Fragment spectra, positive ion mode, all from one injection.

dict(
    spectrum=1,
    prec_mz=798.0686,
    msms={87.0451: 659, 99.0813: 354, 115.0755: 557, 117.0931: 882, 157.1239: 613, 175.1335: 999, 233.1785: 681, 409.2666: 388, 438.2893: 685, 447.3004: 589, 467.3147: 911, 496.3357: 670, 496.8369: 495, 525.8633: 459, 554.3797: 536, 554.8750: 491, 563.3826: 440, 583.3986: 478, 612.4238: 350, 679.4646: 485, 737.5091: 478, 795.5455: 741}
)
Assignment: Small ions: 117.0931 C6H13O2+, 87.0451 C4H7O2+. RT = 10.0 min

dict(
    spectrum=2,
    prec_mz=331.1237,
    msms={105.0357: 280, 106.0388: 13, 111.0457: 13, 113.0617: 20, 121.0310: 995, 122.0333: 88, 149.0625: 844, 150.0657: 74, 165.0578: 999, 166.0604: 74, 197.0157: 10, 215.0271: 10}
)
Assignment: Formula candidates: C16H19N4O2S+, score 0.38. RT = 5.1 min

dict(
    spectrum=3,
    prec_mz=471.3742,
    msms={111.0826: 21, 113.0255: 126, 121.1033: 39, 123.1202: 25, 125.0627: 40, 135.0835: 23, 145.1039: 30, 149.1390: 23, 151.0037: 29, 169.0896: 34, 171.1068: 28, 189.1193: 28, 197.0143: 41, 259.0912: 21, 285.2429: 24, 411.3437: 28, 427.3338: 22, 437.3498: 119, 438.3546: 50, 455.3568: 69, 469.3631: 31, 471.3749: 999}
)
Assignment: Small ions: 149.1390 C5H17N4O+, 111.0826 C7H11O+. RT = 8.0 min

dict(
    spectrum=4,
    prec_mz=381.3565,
    msms={81.0728: 267, 95.0872: (329, "C7H11+"), 105.0714: (248, "C8H9+"), 107.0874: (188, "C8H11+"), 109.1028: (222, "C8H13+"), 119.0871: (155, "C9H11+"), 121.1021: (122, "C9H13+"), 131.0870: (218, "C10H11+"), 133.1022: (473, "C10H13+"), 137.1322: (132, "C10H17+"), 143.0870: (125, "C11H11+"), 145.1030: (890, "C11H13+"), 147.1184: (629, "C11H15+"), 157.1032: (197, "C12H13+"), 159.1191: 999, 160.1220: 141, 161.1356: 217, 173.1365: 244, 185.1331: (141, "C14H17+"), 199.1500: (156, "C15H19+"), 213.1672: 140, 381.3553: (550, "C28H45+ precursor")}
)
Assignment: Likely formula C28H48O2 ([M+H-2H2O]+, ion C28H45+). RT = 9.0 min

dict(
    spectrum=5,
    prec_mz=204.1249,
    msms={77.0423: 50, 79.0558: (49, "C6H7+"), 81.0711: (248, "C6H9+"), 95.0864: (560, "C7H11+"), 105.0691: (79, "C8H9+ loss of CH9NO4"), 123.0816: (999, "C8H11O+ loss of CH7NO3"), 124.0854: 75, 133.0650: (76, "C9H9O+ loss of H9NO3"), 151.0753: (171, "C9H11O2+ loss of 2 H2O + NH3"), 169.0883: 53}
)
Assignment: Likely formula C9H14O4 ([M+NH4]+, ion C9H18NO4+). A better scan would help confirm this. RT = 2.4 min

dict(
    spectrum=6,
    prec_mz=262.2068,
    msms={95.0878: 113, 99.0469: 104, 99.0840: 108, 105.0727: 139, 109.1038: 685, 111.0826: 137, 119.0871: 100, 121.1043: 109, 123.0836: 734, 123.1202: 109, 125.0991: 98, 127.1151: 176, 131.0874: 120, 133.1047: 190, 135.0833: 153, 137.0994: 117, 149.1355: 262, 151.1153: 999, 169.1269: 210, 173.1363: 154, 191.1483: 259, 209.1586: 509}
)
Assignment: Unassigned. RT = 3.3 min

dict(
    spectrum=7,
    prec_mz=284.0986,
    msms={86.0979: 22, 124.0395: (283, "C6H6NO2+"), 135.0297: 78, 150.0798: 23, 152.0567: (999, "C5H6N5O+"), 153.0424: 103, 157.0464: 25, 174.9909: 23, 202.9639: 27}
)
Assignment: [M+H]+ of C10H13N5O5; a weak lead is Guanosine, Nc1nc2c(ncn2C2OC(CO)C(O)C2O)c(=O)[nH]1 or something close to it. RT = 0.4 min.
Structure candidates for C10H13N5O5 [M+H]+, most likely first: 9% Guanosine, Nc1nc2c(ncn2C2OC(CO)C(O)C2O)c(=O)[nH]1; 4% Nc1[nH]c(=O)nc2c1ncn2C1(O)C(O)COC1CO; 87% not listed

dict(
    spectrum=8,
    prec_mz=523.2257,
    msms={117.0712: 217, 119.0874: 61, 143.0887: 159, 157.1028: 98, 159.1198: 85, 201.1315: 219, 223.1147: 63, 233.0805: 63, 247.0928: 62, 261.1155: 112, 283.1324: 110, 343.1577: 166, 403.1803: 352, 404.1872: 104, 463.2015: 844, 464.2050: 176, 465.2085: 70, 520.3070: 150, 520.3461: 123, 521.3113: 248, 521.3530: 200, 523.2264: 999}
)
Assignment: Losses from the precursor: C2H4O2 to 463.2015. RT = 5.0 min

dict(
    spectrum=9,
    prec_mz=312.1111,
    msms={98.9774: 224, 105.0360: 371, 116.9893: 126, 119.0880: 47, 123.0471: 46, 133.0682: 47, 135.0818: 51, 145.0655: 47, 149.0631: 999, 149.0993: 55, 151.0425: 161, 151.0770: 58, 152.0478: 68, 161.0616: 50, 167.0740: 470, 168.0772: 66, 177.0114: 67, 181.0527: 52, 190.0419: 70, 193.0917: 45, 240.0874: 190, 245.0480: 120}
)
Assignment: Formula candidates: C11H22NO7S+, score 0.14. RT = 3.3 min

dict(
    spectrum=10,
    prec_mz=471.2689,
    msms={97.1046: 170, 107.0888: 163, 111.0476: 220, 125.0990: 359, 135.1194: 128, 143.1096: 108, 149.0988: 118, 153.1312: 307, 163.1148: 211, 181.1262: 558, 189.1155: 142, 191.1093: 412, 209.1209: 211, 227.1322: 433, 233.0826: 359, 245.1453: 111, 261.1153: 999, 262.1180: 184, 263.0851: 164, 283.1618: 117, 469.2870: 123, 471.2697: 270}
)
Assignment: Tentative composition C26H40NaO6+. The call may need more than this one scan. Some main peaks are unassigned, so the spectrum may be mixed. RT = 5.0 min

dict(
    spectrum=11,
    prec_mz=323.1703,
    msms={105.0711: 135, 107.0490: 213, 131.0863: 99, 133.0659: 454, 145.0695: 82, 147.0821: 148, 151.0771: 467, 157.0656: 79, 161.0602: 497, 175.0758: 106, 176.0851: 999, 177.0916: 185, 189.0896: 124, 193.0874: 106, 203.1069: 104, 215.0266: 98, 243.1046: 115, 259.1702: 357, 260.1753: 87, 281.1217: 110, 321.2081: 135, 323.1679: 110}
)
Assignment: Losses from the precursor: C3H6 to 281.1217. Formula candidates: C18H27O3S+, score 0.15. RT = 5.9 min

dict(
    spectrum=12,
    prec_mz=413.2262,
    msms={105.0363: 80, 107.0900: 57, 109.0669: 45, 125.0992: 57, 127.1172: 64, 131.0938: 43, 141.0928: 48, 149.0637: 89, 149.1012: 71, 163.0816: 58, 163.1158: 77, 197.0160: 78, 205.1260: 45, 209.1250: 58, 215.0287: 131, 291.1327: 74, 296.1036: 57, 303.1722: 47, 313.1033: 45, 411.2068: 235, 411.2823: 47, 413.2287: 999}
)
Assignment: Small ions: 109.0669 C7H9O+. Formula candidates: C24H33N2O2S+, score 0.15. RT = 4.4 min

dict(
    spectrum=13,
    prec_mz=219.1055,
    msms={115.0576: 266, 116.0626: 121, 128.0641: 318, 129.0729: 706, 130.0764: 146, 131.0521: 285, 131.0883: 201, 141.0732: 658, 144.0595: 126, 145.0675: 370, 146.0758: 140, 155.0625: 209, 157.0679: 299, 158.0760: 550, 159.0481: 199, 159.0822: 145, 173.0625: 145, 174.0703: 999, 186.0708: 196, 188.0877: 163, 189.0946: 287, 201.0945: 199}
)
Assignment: Losses from the precursor: H2O to 201.0945, CH2O to 189.0946, C2H6O to 173.0625. Formula candidates: C10H19O3S+, score 0.85. Assuming C10H19O3S+: assigned ions: 201.0945 C10H17O2S+, 189.0946 C9H17O2S+, 173.0625 C8H13O2S+, 159.0481 C7H11O2S+, 157.0679 C8H13OS+, 145.0675 C7H13OS+, 141.0732 C8H13S+, 131.0883 C7H15S+, 131.0521 C6H11OS+, 129.0729 C7H13S+, 115.0576 C6H11S+. RT = 3.1 min

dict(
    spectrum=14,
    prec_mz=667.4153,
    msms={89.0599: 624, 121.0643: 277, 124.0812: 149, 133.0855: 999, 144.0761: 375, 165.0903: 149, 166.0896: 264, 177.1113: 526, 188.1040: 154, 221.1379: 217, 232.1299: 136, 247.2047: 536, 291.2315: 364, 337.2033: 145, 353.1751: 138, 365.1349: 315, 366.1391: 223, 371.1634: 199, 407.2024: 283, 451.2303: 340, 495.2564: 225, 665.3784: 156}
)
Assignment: Small ions: 89.0599 C4H9O2+. RT = 6.9 min

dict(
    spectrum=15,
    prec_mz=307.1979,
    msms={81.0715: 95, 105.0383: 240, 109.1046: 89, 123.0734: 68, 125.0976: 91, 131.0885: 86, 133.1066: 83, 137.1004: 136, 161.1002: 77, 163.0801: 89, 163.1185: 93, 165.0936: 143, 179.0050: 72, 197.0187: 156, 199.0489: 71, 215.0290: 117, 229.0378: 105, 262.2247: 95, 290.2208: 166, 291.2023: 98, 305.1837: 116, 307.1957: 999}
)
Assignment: Small ions: 81.0715 C6H9+. RT = 4.5 min

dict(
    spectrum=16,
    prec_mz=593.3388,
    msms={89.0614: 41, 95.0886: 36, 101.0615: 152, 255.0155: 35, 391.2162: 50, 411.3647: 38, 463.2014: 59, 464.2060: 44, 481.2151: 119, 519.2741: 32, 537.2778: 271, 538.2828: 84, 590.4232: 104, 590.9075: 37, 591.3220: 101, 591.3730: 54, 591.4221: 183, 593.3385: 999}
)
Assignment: Losses from the precursor: C4H8 to 537.2778. Small ions: 101.0615 C5H9O2+, 89.0614 C4H9O2+. RT = 8.7 min

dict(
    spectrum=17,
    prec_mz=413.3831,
    msms={95.0867: (96, "C7H11+"), 105.0709: (121, "C8H9+"), 107.0876: (84, "C8H11+"), 109.1029: (999, "C8H13+"), 110.1060: 90, 133.1030: (159, "C10H13+"), 135.1185: (126, "C10H15+"), 145.1008: (119, "C11H13+"), 147.1188: (132, "C11H15+"), 149.1331: (81, "C11H17+"), 159.1184: (451, "C12H15+"), 161.1331: (127, "C12H17+"), 171.1173: (73, "C13H15+"), 177.1279: (87, "C12H17O+"), 199.1501: (112, "C15H19+"), 213.1649: (87, "C16H21+"), 255.2133: (73, "C19H27+"), 395.3708: (187, "C29H47+ loss of H2O"), 396.3789: 83, 410.4806: 83, 411.3657: 149, 413.3785: (73, "C29H49O+ precursor")}
)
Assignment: The ion is C29H49O+. Class: Steroids and steroid derivatives. A better scan would help confirm this. RT = 9.3 min

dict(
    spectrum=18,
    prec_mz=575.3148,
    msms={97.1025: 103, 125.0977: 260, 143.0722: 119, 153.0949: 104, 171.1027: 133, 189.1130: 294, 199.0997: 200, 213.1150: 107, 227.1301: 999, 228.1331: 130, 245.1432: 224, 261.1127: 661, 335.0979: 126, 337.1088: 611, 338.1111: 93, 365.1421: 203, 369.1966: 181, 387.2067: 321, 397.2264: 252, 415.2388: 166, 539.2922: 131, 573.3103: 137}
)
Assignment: Losses from the precursor: 2 H2O to 539.2922. Small ions: 97.1025 C7H13+. RT = 5.5 min

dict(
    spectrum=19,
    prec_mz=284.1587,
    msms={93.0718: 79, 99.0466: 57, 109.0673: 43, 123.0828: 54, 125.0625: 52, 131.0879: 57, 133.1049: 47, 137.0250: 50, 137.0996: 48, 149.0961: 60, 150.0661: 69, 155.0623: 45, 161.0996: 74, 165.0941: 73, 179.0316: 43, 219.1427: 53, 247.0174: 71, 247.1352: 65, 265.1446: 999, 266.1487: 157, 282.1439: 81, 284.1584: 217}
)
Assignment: Formula candidates: C13H22N3O4+, score 0.19. RT = 2.9 min

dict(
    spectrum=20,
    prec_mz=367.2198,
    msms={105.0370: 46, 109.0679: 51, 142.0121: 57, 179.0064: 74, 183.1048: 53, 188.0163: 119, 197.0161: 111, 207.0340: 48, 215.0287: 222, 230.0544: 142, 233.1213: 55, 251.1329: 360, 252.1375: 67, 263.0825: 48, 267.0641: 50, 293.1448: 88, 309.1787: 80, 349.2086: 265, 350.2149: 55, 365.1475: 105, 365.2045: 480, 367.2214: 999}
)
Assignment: Losses from the precursor: H2O to 349.2086. Small ions: 142.0121 C5H4NO4+. RT = 3.8 min

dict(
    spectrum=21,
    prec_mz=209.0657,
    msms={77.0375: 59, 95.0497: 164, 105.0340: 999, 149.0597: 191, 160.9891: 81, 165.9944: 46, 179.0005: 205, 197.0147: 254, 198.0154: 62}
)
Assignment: Possibly a dimer of the ion at 105.0340. Formula candidates: C7H13O7+, score 0.41; C8H9N4O3+, score 0.16. RT = 6.6 min

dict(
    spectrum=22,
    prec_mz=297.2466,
    msms={69.0718: (181, "C5H9+"), 79.0553: (180, "C6H7+"), 81.0714: (321, "C6H9+"), 83.0879: 273, 91.0543: (206, "C7H7+"), 93.0721: 529, 95.0872: (563, "C7H11+"), 97.0662: (178, "C6H9O+"), 107.0879: 352, 109.1034: 229, 111.0823: (190, "C7H11O+"), 119.0862: (163, "C9H11+"), 121.1023: (336, "C9H13+"), 133.0669: (999, "C9H9O+"), 135.1194: 480, 139.0797: 148, 145.1028: (141, "C11H13+"), 147.1196: 182, 149.1352: 238, 215.0259: 170, 231.0565: 147, 261.2243: (144, "C18H29O+ loss of 2 H2O")}
)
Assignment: Tentative composition C18H33O3+. RT = 5.5 min

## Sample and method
Source: Homo sapiens
Acquired on: maXis
Preparation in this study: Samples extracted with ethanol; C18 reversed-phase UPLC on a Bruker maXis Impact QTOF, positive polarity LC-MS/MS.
Study design: Untargeted metabolomics of late preterm infants sampled at three body sites: skin, oral cavity and stool. The design compares the metabolite profiles of the body sites, with solvent and swab blanks and standard mixes as controls.
Sample: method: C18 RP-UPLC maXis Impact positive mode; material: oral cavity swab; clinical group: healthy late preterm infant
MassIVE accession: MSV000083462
